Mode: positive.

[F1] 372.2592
mz 327.2013 abund 1000 <C14H31O8+ (C2H7N lost)>
mz 89.0598 abund 827 <C4H9O2+>
mz 133.0860 abund 772 <C6H13O3+>
mz 177.1120 abund 255 <C8H17O4+>
mz 286.0092 abund 180
mz 356.0693 abund 166
mz 91.0572 abund 69
mz 372.2569 abund 59 <C16H38NO8+ precursor>
mz 285.0103 abund 59
mz 300.0627 abund 52
mz 103.0390 abund 48 <C4H7O3+>
mz 309.0309 abund 45
mz 269.9752 abund 44
mz 201.1746 abund 44
mz 286.7534 abund 42
What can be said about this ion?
C16H38NO8+; most likely C16H34O8 as [M+NH4]+. No structure assigned. Likely class: Organooxygen compounds. Observed at 112 s.
Structure candidates for C16H34O8 [M+NH4]+, most likely first: CCOCCOCCOCCOCCOCCOCCOCCO (30%) | CCC(O)COCCOCCOCCOCCOCCOCCO (5%) | other (65%)

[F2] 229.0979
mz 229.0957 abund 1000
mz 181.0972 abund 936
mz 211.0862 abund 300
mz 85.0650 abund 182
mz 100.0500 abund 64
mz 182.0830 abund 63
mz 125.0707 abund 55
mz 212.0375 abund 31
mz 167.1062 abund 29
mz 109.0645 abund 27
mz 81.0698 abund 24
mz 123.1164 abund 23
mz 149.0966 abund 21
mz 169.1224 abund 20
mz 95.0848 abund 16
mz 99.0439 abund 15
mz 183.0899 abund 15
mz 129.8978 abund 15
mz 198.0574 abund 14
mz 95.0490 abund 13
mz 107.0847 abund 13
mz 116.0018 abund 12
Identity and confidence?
Composition C13H13N2O2+; not identified further. Observed at 115 s.

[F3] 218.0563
mz 218.0564 abund 1000 <C10H8N3O3+ precursor>
mz 200.0456 abund 372 <C10H6N3O2+ (H2O lost)>
mz 201.0534 abund 226 <C10H7N3O2+•>
mz 185.0223 abund 183
mz 155.0658 abund 163
mz 156.0738 abund 162
mz 203.0328 abund 83 <C9H5N3O3+•>
mz 154.0581 abund 81
mz 141.0500 abund 66
mz 140.0417 abund 52
mz 186.0301 abund 36
mz 172.0510 abund 29 <C9H6N3O+ (CH2O2 lost)>
mz 168.0197 abund 25
mz 140.0254 abund 24
mz 184.0189 abund 24
mz 124.0473 abund 20
mz 153.0549 abund 20
mz 157.0275 abund 20
mz 139.0392 abund 19
mz 188.0083 abund 14
mz 202.0292 abund 12
mz 167.0123 abund 12
Annotation?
C10H8N3O3+; most likely C10H7N3O3 as [M+H]+. No structure assigned. Observed at 121 s.

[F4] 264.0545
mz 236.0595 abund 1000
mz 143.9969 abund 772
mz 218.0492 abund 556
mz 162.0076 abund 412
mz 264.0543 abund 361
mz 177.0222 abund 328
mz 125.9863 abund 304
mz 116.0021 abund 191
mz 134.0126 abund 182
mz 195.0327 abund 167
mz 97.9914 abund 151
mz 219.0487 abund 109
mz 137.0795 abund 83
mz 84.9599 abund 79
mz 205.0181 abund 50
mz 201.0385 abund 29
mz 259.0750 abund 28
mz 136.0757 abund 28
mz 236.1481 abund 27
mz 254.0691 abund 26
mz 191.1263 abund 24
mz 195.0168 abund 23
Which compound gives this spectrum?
Candidate ion formulas, none certain: C12H11ClN3O2+ (score 0.24, explains 76%). Precursor loses CO to 236.0595, CH2O2 to 218.0492. Observed at 121 s.

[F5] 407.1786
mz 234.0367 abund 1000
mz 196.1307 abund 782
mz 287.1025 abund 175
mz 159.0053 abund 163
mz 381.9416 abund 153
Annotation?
Candidate ion formulas, none certain: C18H28N2NaO7+ (score 0.08, explains 87%). Observed at 119 s.

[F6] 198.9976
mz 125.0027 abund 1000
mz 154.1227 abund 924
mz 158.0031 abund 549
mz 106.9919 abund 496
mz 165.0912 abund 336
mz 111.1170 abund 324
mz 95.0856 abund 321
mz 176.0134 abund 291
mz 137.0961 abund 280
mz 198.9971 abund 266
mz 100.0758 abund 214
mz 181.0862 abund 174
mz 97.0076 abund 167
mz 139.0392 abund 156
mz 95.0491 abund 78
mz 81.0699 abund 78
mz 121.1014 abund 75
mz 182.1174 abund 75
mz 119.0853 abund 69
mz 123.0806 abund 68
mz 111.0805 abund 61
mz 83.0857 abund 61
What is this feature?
Not annotated. Observed at 110 s.

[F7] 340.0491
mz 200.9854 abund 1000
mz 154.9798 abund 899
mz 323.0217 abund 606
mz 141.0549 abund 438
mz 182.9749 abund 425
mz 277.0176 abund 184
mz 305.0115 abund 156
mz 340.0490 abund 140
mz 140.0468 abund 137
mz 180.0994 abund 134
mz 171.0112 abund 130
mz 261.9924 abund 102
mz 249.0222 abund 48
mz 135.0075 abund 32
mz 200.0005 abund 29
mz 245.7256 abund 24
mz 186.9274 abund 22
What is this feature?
Candidate ion formulas, none certain: C14H14NO7S+ (score 0.79, explains 91%). If C14H14NO7S+: assigned ions: 323.0217 C14H11O7S+, 305.0115 C14H9O6S+, 277.0176 C13H9O5S+, 249.0222 C12H9O4S+, 200.9854 C7H5O5S+, 171.0112 C7H7O3S+, 141.0549 C7H9O3+. Precursor loses NH3 to 323.0217, H2O + NH3 to 305.0115. Observed at 115 s.

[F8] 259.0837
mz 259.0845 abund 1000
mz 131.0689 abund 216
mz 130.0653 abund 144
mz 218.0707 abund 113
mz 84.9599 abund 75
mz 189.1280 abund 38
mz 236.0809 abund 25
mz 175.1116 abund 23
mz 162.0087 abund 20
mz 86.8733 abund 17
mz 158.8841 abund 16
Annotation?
Tentative composition C12H11N4O3+. Another ion of the same compound would help confirm this. Observed at 119 s.

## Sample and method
Species: Amycolatopsis
MS platform: Q-Exactive
Preparation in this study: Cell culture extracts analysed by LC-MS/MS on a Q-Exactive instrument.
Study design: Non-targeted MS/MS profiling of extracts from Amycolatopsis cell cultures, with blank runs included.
Method: Q-Exactive LC-MS/MS
Material: cell culture extract
Dataset: Amycolatopsis Extracts
Tags: Amycolatopsis, LC-MS/MS, extracts
